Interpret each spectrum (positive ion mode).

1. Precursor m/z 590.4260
**dominant (over 33%)** 89.0597, 133.0858, 71.0858 [C5H11+]
**intermediate (8 to 33%)** 291.2314 [C19H31O2+], 121.0647 [C8H9O+], 85.1013 [C6H13+], 247.2053 [C17H27O+], 57.0703 [C4H9+], 165.0912 [C10H13O2+], 87.0440 [C4H7O2+], 177.1125, 147.0804 [C10H11O+]
**minor (up to 8%)** 209.1171 [C12H17O3+], 191.1071 [C12H15O2+], 130.0862, 447.2596 [C22H39O9+ (loss of C9H21N)], 131.0703 [C6H11O3+], 335.2589, 163.1119, 135.0802
Interpretation: Tentatively CCCCCCCCCc1ccc(OCCOCCOCCOCCOCCOCCOCCOCCO)cc1 or a related isomer (C31H56O9, [M+NH4]+). Likely class: Phenol ethers. Eluted at 414 s.
Chance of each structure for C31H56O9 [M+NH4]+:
  CCCCCCCCCc1ccc(OCCOCCOCCOCCOCCOCCOCCOCCO)cc1 (0.30)
  CCCCCCC(C)(C)c1ccc(OCCOCCOCCOCCOCCOCCOCCOCCO)cc1 (0.20)
  none of these (0.50)

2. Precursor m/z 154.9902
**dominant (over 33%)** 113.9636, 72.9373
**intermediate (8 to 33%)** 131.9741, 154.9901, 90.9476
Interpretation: Reads as inorganic or metal-containing ion. Eluted at 412 s.

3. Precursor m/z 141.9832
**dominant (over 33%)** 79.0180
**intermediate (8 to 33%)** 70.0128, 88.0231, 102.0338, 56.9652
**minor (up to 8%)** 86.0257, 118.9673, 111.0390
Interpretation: Low-mass fragments fit 79.0180 C5H3O+. Eluted at 410 s.

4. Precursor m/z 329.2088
**dominant (over 33%)** 329.2084 [C19H30NaO3+ precursor]
**intermediate (8 to 33%)** 81.0701 [C6H9+], 95.0855 [C7H11+], 67.0545 [C5H7+]
**minor (up to 8%)** 279.2314, 109.1010 [C8H13+], 71.0859 [C5H11+], 121.1008 [C9H13+], 123.1167 [C9H15+], 57.0703 [C4H9+], 125.0963 [C8H13O+], 225.0795, 69.0702 [C5H9+], 83.0856 [C6H11+], 159.1178, 171.0134, 93.0703 [C7H9+], 224.8962, 261.2217 [C18H29O+ (loss of CHNaO2)], 226.8924, 135.1169 [C10H15+ (loss of C9H15NaO3)], 145.1009 [C11H13+ (loss of C8H17NaO3)]
Interpretation: Tentative composition C19H30NaO3+. Eluted at 408 s.

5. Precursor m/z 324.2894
**dominant (over 33%)** 81.0700 [C6H9+], 95.0855 [C7H11+], 57.0703 [C4H9+], 109.1012 [C8H13+], 69.0701 [C5H9+], 71.0858 [C5H11+], 83.0856 [C6H11+], 247.2417 [C18H31+ (loss of C2H7NO2)], 307.2617, 67.0545 [C5H7+], 97.1011 [C7H13+], 135.1166 [C10H15+ (loss of C10H23NO2)], 123.1169 [C9H15+], 265.2521 [C18H33O+ (loss of C2H5NO)], 121.1010 [C9H13+], 85.1014 [C6H13+], 149.1325 [C11H17+ (loss of C9H21NO2)]
**intermediate (8 to 33%)** 107.0855 [C8H11+], 93.0698 [C7H9+], 163.1482 [C12H19+ (loss of C8H19NO2)], 127.1117 [C8H15O+ (loss of C12H23NO)], 139.1117 [C9H15O+ (loss of C11H23NO)]
Interpretation: C20H38NO2+; most likely C20H34O2 as [M+NH4]+. No structure assigned. Eluted at 412 s.

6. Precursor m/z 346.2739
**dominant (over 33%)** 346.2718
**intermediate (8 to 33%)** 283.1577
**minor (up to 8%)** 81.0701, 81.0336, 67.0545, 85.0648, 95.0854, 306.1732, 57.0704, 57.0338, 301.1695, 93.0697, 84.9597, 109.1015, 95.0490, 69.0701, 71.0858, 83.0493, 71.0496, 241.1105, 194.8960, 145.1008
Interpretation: Low-mass fragments fit 145.1008 C11H13+, 109.1015 C8H13+, 95.0854 C7H11+, 95.0490 C6H7O+, 93.0697 C7H9+, 85.0648 C5H9O+, 83.0493 C5H7O+, 81.0701 C6H9+, 81.0336 C5H5O+, 71.0858 C5H11+, 71.0496 C4H7O+, 69.0701 C5H9+, 67.0545 C5H7+, 57.0704 C4H9+, 57.0338 C3H5O+. Eluted at 412 s.

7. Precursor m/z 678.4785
**dominant (over 33%)** 89.0598 [C4H9O2+], 133.0859 [C6H13O3+]
**intermediate (8 to 33%)** 71.0858 [C5H11+], 87.0441 [C4H7O2+], 291.2312 [C19H31O2+], 247.2053 [C17H27O+], 85.1012 [C6H13+], 57.0704 [C4H9+], 177.1122 [C8H17O4+], 121.0647 [C8H9O+], 147.0804 [C10H11O+]
**minor (up to 8%)** 165.0909 [C10H13O2+], 131.0704 [C6H11O3+], 163.1120 [C11H15O+]
Interpretation: Tentatively CC(C)CCCCCCc1ccc(OCCOCCOCCOCCOCCOCCOCCOCCOCCOCCO)cc1 or a related isomer (C35H64O11, [M+NH4]+). Eluted at 414 s.
Chance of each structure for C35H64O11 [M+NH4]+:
  CCCCCCCCCc1ccc(OCCOCCOCCOCCOCCOCCOCCOCCOCCOCCO)cc1 (0.29)
  CCCCCCC(C)(C)c1ccc(OCCOCCOCCOCCOCCOCCOCCOCCOCCOCCO)cc1 (0.14)
  CC(C)C(C)CC(C)(C)c1ccc(OCCOCCOCCOCCOCCOCCOCCOCCOCCOCCO)cc1 (0.06)
  CC(C)CCCCCCc1ccc(OCCOCCOCCOCCOCCOCCOCCOCCOCCOCCO)cc1 (0.03)
  none of these (0.48)

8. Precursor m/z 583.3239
**dominant (over 33%)** 155.0103 [C3H8O5P+], 341.3050 [C21H41O3+]
**intermediate (8 to 33%)** 98.9841 [H4O4P+], 57.0704 [C4H9+], 95.0854 [C7H11+], 71.0858 [C5H11+], 85.1012 [C6H13+], 81.0699 [C6H9+], 109.1012 [C8H13+]
**minor (up to 8%)** 97.1012 [C7H13+], 83.0855 [C6H11+], 342.3069, 317.0636 [C9H18O10P+], 67.0545 [C5H7+], 111.1169 [C8H15+], 69.0701 [C5H9+], 109.0283 [C6H5O2+], 81.0337 [C5H5O+], 267.2676 [C18H35O+], 123.1167 [C9H15+], 429.3210, 421.2729
Interpretation: Probably LPI 18:0, C27H53O12P, as [M+H-H2O]+. Eluted at 406 s.

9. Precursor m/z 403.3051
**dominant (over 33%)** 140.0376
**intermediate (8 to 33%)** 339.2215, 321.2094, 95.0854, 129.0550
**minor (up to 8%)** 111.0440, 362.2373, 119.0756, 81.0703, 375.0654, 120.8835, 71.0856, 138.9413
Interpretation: Composition C22H43O6+; not identified further. A better scan would help confirm this. Some main peaks are unassigned, so the spectrum may be mixed. Eluted at 415 s.

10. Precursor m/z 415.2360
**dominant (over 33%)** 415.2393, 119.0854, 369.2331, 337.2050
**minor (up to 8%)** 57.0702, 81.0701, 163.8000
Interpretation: Low-mass fragments fit 119.0854 C9H11+, 81.0701 C6H9+, 57.0702 C4H9+. Formula candidates: C19H35N4O4S+, score 0.19. Eluted at 407 s.

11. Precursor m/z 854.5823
**dominant (over 33%)** 89.0597 [C4H9O2+], 133.0861 [C6H13O3+], 87.0439 [C4H7O2+], 71.0858 [C5H11+]
**intermediate (8 to 33%)** 247.2048 [C17H27O+], 85.1012 [C6H13+], 291.2328 [C19H31O2+], 147.0805 [C10H11O+], 177.1125 [C8H17O4+], 57.0702 [C4H9+], 121.0652 [C8H9O+], 131.0705 [C6H11O3+]
**minor (up to 8%)** 109.9223, 685.5324, 91.9160, 273.2187, 499.2459, 509.8321, 113.1031, 67.0199, 62.9208, 81.0603
Interpretation: Tentatively CCCCCCCCCc1ccc(OCCOCCOCCOCCOCCOCCOCCOCCOCCOCCOCCOCCOCCOCCO)cc1 or a related isomer (C43H80O15, [M+NH4]+). Eluted at 410 s.
Chance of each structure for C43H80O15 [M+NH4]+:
  CCCCCCCCCc1ccc(OCCOCCOCCOCCOCCOCCOCCOCCOCCOCCOCCOCCOCCOCCO)cc1 (0.33)
  CCC(C)CCC(CC)c1ccc(OCCOCCOCCOCCOCCOCCOCCOCCOCCOCCOCCOCCOCCOCCO)cc1 (0.06)
  CCCCCCC(C)(C)c1ccc(OCCOCCOCCOCCOCCOCCOCCOCCOCCOCCOCCOCCOCCOCCO)cc1 (0.04)
  none of these (0.57)

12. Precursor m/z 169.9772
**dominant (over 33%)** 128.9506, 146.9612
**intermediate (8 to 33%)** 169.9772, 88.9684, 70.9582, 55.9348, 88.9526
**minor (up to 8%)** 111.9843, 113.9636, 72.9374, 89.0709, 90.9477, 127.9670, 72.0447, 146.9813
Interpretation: Reads as inorganic or metal-containing ion. Eluted at 404 s.

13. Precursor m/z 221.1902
**dominant (over 33%)** 156.9695, 221.1900 [C15H25O+ precursor], 95.0855 [C7H11+ (loss of C8H14O)], 81.0701 [C6H9+ (loss of C9H16O)], 203.1796 [C15H23+ (loss of H2O)], 138.9586, 179.9852, 109.1012 [C8H13+ (loss of C7H12O)]
**intermediate (8 to 33%)** 67.0546 [C5H7+ (loss of C10H18O)], 139.9240, 56.9653, 98.9752, 121.1011 [C9H13+ (loss of C6H12O)], 109.0653 [C7H9O+ (loss of C8H16)], 93.0698 [C7H9+ (loss of C8H16O)], 69.0702 [C5H9+ (loss of C10H16O)], 113.9637, 133.1011 [C10H13+ (loss of C5H12O)], 97.9914, 55.0183 [C3H3O+ (loss of C12H22)], 111.9681, 147.1167 [C11H15+ (loss of C4H10O)]
Interpretation: C15H25O+; most likely C15H24O as [M+H]+. No structure assigned. Eluted at 408 s.

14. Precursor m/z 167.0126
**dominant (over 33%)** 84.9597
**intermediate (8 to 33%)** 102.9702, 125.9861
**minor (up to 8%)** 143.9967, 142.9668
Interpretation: Reads as inorganic or metal-containing ion. Eluted at 406 s.

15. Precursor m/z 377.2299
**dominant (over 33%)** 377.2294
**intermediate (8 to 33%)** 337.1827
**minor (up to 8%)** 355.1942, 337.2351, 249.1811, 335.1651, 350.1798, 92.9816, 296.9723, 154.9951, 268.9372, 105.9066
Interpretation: Tentative composition C20H34NaO5+. This ion alone may not settle the call. Eluted at 413 s.

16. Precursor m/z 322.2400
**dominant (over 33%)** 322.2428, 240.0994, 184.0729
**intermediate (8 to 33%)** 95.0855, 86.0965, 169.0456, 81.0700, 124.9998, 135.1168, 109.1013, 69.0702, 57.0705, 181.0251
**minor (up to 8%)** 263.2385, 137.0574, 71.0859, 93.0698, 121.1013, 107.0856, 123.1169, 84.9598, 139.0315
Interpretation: Low-mass fragments fit 121.1013 C9H13+, 109.1013 C8H13+, 107.0856 C8H11+, 95.0855 C7H11+, 93.0698 C7H9+, 86.0965 C5H12N+, 81.0700 C6H9+, 71.0859 C5H11+, 69.0702 C5H9+, 57.0705 C4H9+. Eluted at 405 s.

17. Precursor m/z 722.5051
**dominant (over 33%)** 89.0597 [C4H9O2+], 133.0859 [C6H13O3+], 71.0858 [C5H11+]
**intermediate (8 to 33%)** 87.0441 [C4H7O2+], 291.2313 [C19H31O2+], 85.1013 [C6H13+], 247.2052 [C17H27O+], 57.0704 [C4H9+], 177.1122 [C8H17O4+], 121.0646 [C8H9O+], 147.0804 [C10H11O+]
**minor (up to 8%)** 131.0706 [C6H11O3+], 165.0907 [C10H13O2+], 130.0863, 175.0964 [C8H15O4+], 149.0956, 73.0651, 335.2594
Interpretation: Tentatively CCCCCCCCCc1ccc(OCCOCCOCCOCCOCCOCCOCCOCCOCCOCCOCCO)cc1 or a related isomer (C37H68O12, [M+NH4]+). Eluted at 411 s.
Chance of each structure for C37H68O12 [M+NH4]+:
  CCCCCCCCCc1ccc(OCCOCCOCCOCCOCCOCCOCCOCCOCCOCCOCCO)cc1 (0.37)
  CCCCCCC(C)(C)c1ccc(OCCOCCOCCOCCOCCOCCOCCOCCOCCOCCOCCO)cc1 (0.11)
  CCC(C)CCC(CC)c1ccc(OCCOCCOCCOCCOCCOCCOCCOCCOCCOCCOCCO)cc1 (0.06)
  none of these (0.46)

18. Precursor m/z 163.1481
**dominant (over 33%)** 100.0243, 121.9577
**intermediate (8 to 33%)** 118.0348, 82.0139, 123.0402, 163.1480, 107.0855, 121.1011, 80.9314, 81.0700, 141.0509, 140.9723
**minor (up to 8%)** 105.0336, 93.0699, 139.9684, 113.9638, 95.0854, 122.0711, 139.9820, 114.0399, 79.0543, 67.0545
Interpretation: Composition C12H19+; not identified further. A better scan would help confirm this. Some main peaks are unassigned, so the spectrum may be mixed. Eluted at 413 s.

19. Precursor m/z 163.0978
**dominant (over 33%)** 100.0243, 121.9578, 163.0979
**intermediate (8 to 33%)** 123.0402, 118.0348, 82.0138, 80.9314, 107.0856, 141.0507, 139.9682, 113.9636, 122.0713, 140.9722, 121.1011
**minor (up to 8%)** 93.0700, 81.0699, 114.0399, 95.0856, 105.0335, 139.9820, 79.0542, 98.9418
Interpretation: Tentative composition C8H11N4+. The call may need more than this one scan. Some main peaks are unassigned, so the spectrum may be mixed. Eluted at 415 s.

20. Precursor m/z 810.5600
**dominant (over 33%)** 89.0597 [C4H9O2+], 133.0859 [C6H13O3+]
**intermediate (8 to 33%)** 71.0858 [C5H11+], 87.0442 [C4H7O2+], 85.1012 [C6H13+], 291.2318 [C19H31O2+], 247.2057 [C17H27O+], 57.0703 [C4H9+], 177.1124 [C8H17O4+], 147.0802 [C10H11O+], 121.0644 [C8H9O+], 131.0703 [C6H11O3+]
**minor (up to 8%)** 165.0908 [C10H13O2+], 175.0964 [C8H15O4+]
Interpretation: Tentatively CCCCCCCCCc1ccc(OCCOCCOCCOCCOCCOCCOCCOCCOCCOCCOCCOCCOCCO)cc1 or a related isomer (C41H76O14, [M+NH4]+). Eluted at 410 s.
Chance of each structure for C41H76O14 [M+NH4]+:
  CCCCCCCCCc1ccc(OCCOCCOCCOCCOCCOCCOCCOCCOCCOCCOCCOCCOCCO)cc1 (0.23)
  CCCCCCC(C)(C)c1ccc(OCCOCCOCCOCCOCCOCCOCCOCCOCCOCCOCCOCCOCCO)cc1 (0.05)
  CCC(C)CCC(CC)c1ccc(OCCOCCOCCOCCOCCOCCOCCOCCOCCOCCOCCOCCOCCO)cc1 (0.05)
  CCCCCC(C)(CC)c1ccc(OCCOCCOCCOCCOCCOCCOCCOCCOCCOCCOCCOCCOCCO)cc1 (0.03)
  none of these (0.64)

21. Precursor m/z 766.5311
**dominant (over 33%)** 89.0597 [C4H9O2+], 133.0859 [C6H13O3+], 71.0859 [C5H11+]
**intermediate (8 to 33%)** 87.0441 [C4H7O2+], 291.2314 [C19H31O2+], 85.1013 [C6H13+], 247.2056 [C17H27O+], 177.1124 [C8H17O4+], 57.0704 [C4H9+], 121.0647 [C8H9O+], 131.0701 [C6H11O3+], 147.0802 [C10H11O+]
**minor (up to 8%)** 165.0910 [C10H13O2+], 149.0961 [C10H13O+], 163.1117, 130.0860, 175.0965
Interpretation: Tentatively CCCCCCCCCc1ccc(OCCOCCOCCOCCOCCOCCOCCOCCOCCOCCOCCOCCO)cc1 or a related isomer (C39H72O13, [M+NH4]+). Eluted at 410 s.
Chance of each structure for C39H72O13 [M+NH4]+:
  CCCCCCCCCc1ccc(OCCOCCOCCOCCOCCOCCOCCOCCOCCOCCOCCOCCO)cc1 (0.34)
  CCCCCCC(C)(C)c1ccc(OCCOCCOCCOCCOCCOCCOCCOCCOCCOCCOCCOCCO)cc1 (0.10)
  CCC(C)CCC(CC)c1ccc(OCCOCCOCCOCCOCCOCCOCCOCCOCCOCCOCCOCCO)cc1 (0.06)
  CCCCC(CCCC)c1ccc(OCCOCCOCCOCCOCCOCCOCCOCCOCCOCCOCCOCCO)cc1 (0.03)
  none of these (0.47)

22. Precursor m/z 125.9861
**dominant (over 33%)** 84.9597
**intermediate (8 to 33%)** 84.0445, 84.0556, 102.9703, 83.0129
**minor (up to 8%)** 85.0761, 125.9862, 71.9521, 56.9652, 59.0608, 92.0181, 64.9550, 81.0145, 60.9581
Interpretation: Reads as inorganic or metal-containing ion. A better scan would help confirm this. Eluted at 405 s.

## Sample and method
Species: Mus musculus
Mass spectrometer: Q Exactive
Preparation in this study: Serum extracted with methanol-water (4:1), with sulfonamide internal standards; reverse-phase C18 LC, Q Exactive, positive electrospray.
Sample metadata: treatment: sleep deprivation; method: C18 reverse phase, positive mode, Q Exactive; strain: C57BL/6N; material: serum; extract: methanol-water (4:1)
Study: ONR Primary - plasma
Accession: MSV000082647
